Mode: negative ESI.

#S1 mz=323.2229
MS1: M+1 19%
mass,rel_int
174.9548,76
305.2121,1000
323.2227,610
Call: Likely formula C19H32O4 ([M-H]-, ion C19H31O4-). Retention time: 23.5 min. Collision energy 21.5.
Peaks: m/z 305.2121 C19H29O3-; m/z 323.2227 C19H31O4- (precursor)

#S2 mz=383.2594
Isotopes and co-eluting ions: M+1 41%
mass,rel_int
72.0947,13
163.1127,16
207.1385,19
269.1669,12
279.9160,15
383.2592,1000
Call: Tentative composition C25H35O3-. Retention time: 23.5 min. Collision energy 21.5.
Peaks: m/z 163.1127 C11H15O-; m/z 207.1385 C13H19O2-; m/z 383.2592 C25H35O3- (precursor)

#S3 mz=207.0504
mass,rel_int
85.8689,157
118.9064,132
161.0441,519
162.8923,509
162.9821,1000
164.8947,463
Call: Likely inorganic or metal-containing ion. The spectrum may be mixed. Retention time: 23.5 min. Collision energy 21.5.

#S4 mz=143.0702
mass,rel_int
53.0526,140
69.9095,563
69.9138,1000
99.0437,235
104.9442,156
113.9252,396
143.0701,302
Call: Likely inorganic or metal-containing ion. This scan alone may not settle the call. The spectrum may be mixed. Retention time: 23.5 min. Collision energy 21.5.

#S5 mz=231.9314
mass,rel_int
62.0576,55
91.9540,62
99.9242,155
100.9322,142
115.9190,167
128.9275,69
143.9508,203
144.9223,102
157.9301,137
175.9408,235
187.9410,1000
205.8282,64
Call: Likely inorganic or metal-containing ion. The spectrum may be mixed. Retention time: 23.5 min. Collision energy 21.5.

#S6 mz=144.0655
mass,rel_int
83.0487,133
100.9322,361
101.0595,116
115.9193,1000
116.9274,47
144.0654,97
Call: Likely inorganic or metal-containing ion. Retention time: 23.5 min. Collision energy 21.5.

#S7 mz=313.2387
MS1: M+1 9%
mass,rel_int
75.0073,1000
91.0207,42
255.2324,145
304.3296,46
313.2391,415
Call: Likely formula C18H34O4 ([M-H]-, ion C18H33O4-). Retention time: 23.5 min. Collision energy 21.5.

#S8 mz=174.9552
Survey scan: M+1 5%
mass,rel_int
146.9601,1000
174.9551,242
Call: Likely inorganic or metal-containing ion. Retention time: 23.5 min. Collision energy 21.5.

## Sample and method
Organism: Solanum lycopersicum
Instrument: Thermo Q Exactive Plus Orbitrap
Preparation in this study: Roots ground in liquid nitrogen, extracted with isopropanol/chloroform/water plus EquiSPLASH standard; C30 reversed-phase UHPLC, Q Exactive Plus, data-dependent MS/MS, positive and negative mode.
Strain: Moneymaker
Method: C30 reversed phase, negative mode
Material: roots
Extract: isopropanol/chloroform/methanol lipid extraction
Treatment: control (no waterlogging)
Title: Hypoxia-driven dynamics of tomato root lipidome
